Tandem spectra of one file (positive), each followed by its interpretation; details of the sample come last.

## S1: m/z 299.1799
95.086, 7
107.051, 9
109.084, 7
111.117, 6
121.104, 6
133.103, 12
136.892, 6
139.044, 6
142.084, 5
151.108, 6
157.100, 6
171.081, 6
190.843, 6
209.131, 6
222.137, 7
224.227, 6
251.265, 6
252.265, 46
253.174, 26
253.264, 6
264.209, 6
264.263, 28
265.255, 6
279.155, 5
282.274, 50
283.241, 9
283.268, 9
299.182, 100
Precursor loses CH2O2 to 253.174. Fragments with one fitting formula: 111.117 C8H15+, 95.086 C7H11+. No formula scored well. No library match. Eluted at 5.5 min.

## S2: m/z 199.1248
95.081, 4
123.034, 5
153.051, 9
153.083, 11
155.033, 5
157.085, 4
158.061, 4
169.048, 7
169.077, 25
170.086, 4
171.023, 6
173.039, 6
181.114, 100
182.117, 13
Precursor loses H2O to 181.114, C2H6O to 153.083. No formula scored well. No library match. Eluted at 12.0 min.

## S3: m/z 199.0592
95.047, 6
97.026, 8
97.046, 3
98.060, 2
99.063, 3
107.009, 2
108.022, 3
109.063, 2
110.036, 3
111.044, 5 (C6H7O2+ loss of C3H4O3)
121.026, 6
123.095, 2
124.098, 3
124.112, 3
124.975, 2
125.023, 52 (C6H5O3+ loss of C3H6O2)
126.026, 2
137.031, 3
139.035, 3
140.047, 100
141.047, 15
141.143, 2
142.048, 2
153.056, 3
154.050, 3
154.077, 2
169.074, 2
174.972, 2
174.995, 3
176.972, 3
181.050, 11 (C9H9O4+ loss of H2O)
181.113, 2
190.964, 3
197.126, 7
[M+H]+ of C9H10O5, probably Syringic acid, COc1cc(C(=O)O)cc(OC)c1O. Class: Benzene and substituted derivatives. This scan alone may not settle the call. Eluted at 2.6 min.
Ranked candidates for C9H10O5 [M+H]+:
Syringic acid, COc1cc(C(=O)O)cc(OC)c1O 0.76
not listed 0.24

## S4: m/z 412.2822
119.086, 36 (C9H11+)
121.101, 38 (C9H13+)
131.085, 29 (C10H11+)
133.100, 22 (C10H13+)
145.101, 59 (C11H13+)
147.116, 20 (C11H15+)
157.098, 23
158.080, 59 (C7H12NO3+)
159.116, 49 (C12H15+)
161.132, 39 (C12H17+)
169.098, 24
171.115, 35 (C13H15+)
175.147, 19 (C13H19+)
181.100, 23 (C14H13+)
183.112, 19
185.131, 66 (C14H17+)
187.148, 30 (C14H19+)
195.115, 23 (C15H15+)
197.135, 29
199.149, 100 (C15H19+)
200.155, 27
209.131, 48 (C16H17+)
211.147, 39 (C16H19+)
213.131, 22
213.165, 64
214.162, 20
227.143, 27 (C16H19O+ loss of C10H19NO2)
227.180, 21 (C17H23+ loss of C9H15NO3)
237.166, 40
239.180, 26 (C18H23+ loss of C8H15NO3)
255.177, 21
269.190, 21 (C19H25O+ loss of C7H13NO2)
293.230, 21
319.235, 56
337.250, 50 (C24H33O+ loss of C2H5NO2)
412.287, 25 (C26H38NO3+ precursor)
Ion formula probably C26H38NO3+. Possibly formed in the source. Eluted at 4.0 min.

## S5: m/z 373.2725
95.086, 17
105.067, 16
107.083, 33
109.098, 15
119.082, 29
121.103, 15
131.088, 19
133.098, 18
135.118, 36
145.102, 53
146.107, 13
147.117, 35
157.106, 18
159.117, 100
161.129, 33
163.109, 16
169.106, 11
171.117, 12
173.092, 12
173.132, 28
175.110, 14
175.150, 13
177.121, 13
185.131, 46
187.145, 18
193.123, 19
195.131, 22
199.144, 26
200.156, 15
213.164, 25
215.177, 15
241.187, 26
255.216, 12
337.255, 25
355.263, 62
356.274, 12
Ion formula C24H37O3+; adduct and structure open. Eluted at 4.4 min.

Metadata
Source given for the study: animalia
Instrument: maXis
Preparation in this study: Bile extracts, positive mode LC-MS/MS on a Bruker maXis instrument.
Material: bile
Method: positive mode LC-MS/MS, maXis
Dataset: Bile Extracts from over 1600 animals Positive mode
